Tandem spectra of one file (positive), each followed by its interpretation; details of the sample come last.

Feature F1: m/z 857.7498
184.0737 ... 3%
659.6528 ... 3%
676.6587 ... 9% (C44H86NO3+ loss of C6H15NO5)
677.6641 ... 58% (C48H85O+ loss of C2H16N2O7)
694.6704 ... 17% (C44H88NO4+ loss of C6H13NO4)
695.6756 ... 100% (C47H87N2O+ loss of C3H14O7)
ID: A weak lead: HexCer 44:1;O2, C50H97NO8, [M+NH4]+. This scan alone may not settle the call. Elutes at 508 s.

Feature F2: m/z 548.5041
107.0480 ... 12% (C7H7O+)
149.0601 ... 32% (C9H9O2+)
163.1146 ... 11%
167.0698 ... 12% (C9H11O3+)
219.1791 ... 5%
419.3529 ... 79% (C27H47O3+ loss of C8H19N)
475.4144 ... 100% (C31H55O3+ loss of C4H11N)
531.4885 ... 11%
531.5284 ... 5%
548.5026 ... 75% (C35H66NO3+ (precursor))
ID: Likely Irganox 1076, CCCCCCCCCCCCCCCCCCOC(=O)CCc1cc(C(C)(C)C)c(O)c(C(C)(C)C)c1 or a close isomer (C35H62O3, [M+NH4]+). Likely class: Fatty Acyls. Elutes at 491 s.
Candidates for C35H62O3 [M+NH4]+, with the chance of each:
  Irganox 1076, CCCCCCCCCCCCCCCCCCOC(=O)CCc1cc(C(C)(C)C)c(O)c(C(C)(C)C)c1, p=76%
  octadecyl 3-(2,3-ditert-butyl-4-hydroxyphenyl)propanoate, CCCCCCCCCCCCCCCCCCOC(=O)CCc1ccc(O)c(C(C)(C)C)c1C(C)(C)C, p=3%
  something else, p=21%

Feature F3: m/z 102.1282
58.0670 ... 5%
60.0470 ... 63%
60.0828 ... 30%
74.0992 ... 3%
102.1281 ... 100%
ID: Tentative composition C6H16N+. Elutes at 521 s.

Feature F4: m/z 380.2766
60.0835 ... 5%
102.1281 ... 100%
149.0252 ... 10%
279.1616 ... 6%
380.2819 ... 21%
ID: Fragments with one fitting formula: 102.1281 C6H16N+. Candidate ion formulas, none certain: C17H38N3O6+ (score 0.11, explains 55%). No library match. Elutes at 516 s.

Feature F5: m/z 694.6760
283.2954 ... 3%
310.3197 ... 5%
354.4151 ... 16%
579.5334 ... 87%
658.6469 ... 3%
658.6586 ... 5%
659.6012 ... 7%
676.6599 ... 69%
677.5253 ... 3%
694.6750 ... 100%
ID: Candidate ion formulas, none certain: C44H88NO4+ (score 0.23, explains 48%). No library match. Elutes at 512 s.

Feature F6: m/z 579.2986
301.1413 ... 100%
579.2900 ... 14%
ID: Tentative composition C32H44NaO8+. This scan alone may not settle the call. Elutes at 516 s.

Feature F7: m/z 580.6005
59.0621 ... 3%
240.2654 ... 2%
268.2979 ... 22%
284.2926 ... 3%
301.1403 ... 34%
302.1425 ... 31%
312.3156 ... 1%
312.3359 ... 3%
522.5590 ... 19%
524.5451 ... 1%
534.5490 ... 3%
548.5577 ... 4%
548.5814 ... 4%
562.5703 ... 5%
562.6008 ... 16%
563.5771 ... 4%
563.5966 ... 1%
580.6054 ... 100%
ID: Tentative composition C38H78NO2+. Elutes at 512 s.

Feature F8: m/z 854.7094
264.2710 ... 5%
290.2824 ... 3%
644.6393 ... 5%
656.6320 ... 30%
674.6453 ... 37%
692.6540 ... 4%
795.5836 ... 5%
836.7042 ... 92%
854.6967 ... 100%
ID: The ion is C50H96NO9+. Elutes at 495 s.

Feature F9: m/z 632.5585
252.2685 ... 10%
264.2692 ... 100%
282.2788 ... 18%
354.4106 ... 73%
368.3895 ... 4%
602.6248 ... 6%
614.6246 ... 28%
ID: Candidate ion formulas, none certain: C40H74NO4+ (score 0.31, explains 76%). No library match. Elutes at 499 s.

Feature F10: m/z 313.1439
91.0555 ... 56%
121.0286 ... 9% (C7H5O2+ loss of C12H16O2)
149.0222 ... 100% (C8H5O3+ loss of C11H16O)
205.0865 ... 34% (C12H13O3+ loss of C7H8O)
296.2129 ... 5%
313.1460 ... 22% (C19H21O4+ (precursor))
ID: Likely Benzyl butyl phthalate, CCCCOC(=O)c1ccccc1C(=O)OCc1ccccc1 or a close isomer (C19H20O4, [M+H]+). Elutes at 526 s.
Candidates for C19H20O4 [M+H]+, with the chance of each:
  Benzyl butyl phthalate, CCCCOC(=O)c1ccccc1C(=O)OCc1ccccc1, p=45%
  something else, p=55%

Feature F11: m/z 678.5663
59.0615 ... 1%
217.1977 ... 1%
237.2213 ... 1% (C16H29O+)
379.2881 ... 6%
381.2986 ... 18% (C23H41O4+)
383.3234 ... 2%
405.2948 ... 2%
407.3192 ... 25%
409.3319 ... 1% (C25H45O4+)
409.3566 ... 1%
573.4904 ... 24%
601.5170 ... 4% (C39H69O4+ loss of C2H7NO2)
602.5945 ... 1%
620.6371 ... 2%
642.6138 ... 1%
642.6550 ... 1%
660.6161 ... 1%
660.6384 ... 1%
661.4681 ... 1%
661.5457 ... 6%
661.6302 ... 1%
678.5698 ... 100% (C41H76NO6+ (precursor))
ID: The ion is C41H76NO6+. Likely class: Glycerolipids. This scan alone may not settle the call. Elutes at 489 s.

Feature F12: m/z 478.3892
88.1125 ... 100% (C5H14N+)
147.0613 ... 4%
221.0926 ... 5%
222.0828 ... 3%
281.0512 ... 6%
295.1077 ... 4%
297.0983 ... 7%
321.2154 ... 3%
371.1238 ... 7%
427.8133 ... 6%
445.1418 ... 5%
461.1749 ... 4%
461.2784 ... 5%
478.3923 ... 84% (C29H52NO4+ (precursor))
ID: Tentative composition C29H52NO4+. Likely class: Steroids and steroid derivatives. This scan alone may not settle the call. Elutes at 516 s.

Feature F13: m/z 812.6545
264.2690 ... 10% (C18H34N+)
390.2754 ... 5% (C20H41NO4P+)
392.2943 ... 4%
421.3671 ... 11% (C27H49O3+)
423.3834 ... 11% (C27H51O3+)
614.6284 ... 6%
627.5345 ... 3%
632.6347 ... 22% (C42H82NO2+ loss of C5H9O5P)
650.6454 ... 4% (C42H84NO3+ loss of C5H7O4P)
671.6376 ... 9% (C45H83O3+ loss of C2H8NO4P)
794.6854 ... 54%
812.6655 ... 100%
ID: The ion is C47H91NO7P+. Elutes at 522 s.

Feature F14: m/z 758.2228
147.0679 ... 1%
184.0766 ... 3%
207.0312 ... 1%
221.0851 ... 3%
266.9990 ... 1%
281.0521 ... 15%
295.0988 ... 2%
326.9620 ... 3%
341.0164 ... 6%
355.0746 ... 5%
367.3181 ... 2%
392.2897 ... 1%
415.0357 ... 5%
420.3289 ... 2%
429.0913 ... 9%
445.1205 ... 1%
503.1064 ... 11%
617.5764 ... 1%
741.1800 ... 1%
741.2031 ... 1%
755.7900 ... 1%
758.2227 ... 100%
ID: Reads as siloxane background ion. Elutes at 514 s.

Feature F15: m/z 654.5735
285.3043 ... 3%
286.3027 ... 3%
355.2874 ... 19% (C24H37NO+•)
369.3943 ... 3%
381.2989 ... 39% (C23H41O4+)
383.3165 ... 15% (C23H43O4+)
409.3322 ... 7% (C25H45O4+)
549.4921 ... 29% (C38H63NO+•)
577.5198 ... 14% (C37H69O4+ loss of C2H7NO2)
605.5375 ... 3%
618.6388 ... 7%
635.6376 ... 3%
636.6550 ... 88%
654.5711 ... 100% (C39H76NO6+ (precursor))
ID: The ion is C39H76NO6+. Likely class: Glycerolipids. Elutes at 506 s.

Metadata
Organism or sample type: Mus musculus
Strain: C57BL/6
Material: dorsal root ganglia
Time: 16 weeks of age
Treatment: high-fat diet
Project: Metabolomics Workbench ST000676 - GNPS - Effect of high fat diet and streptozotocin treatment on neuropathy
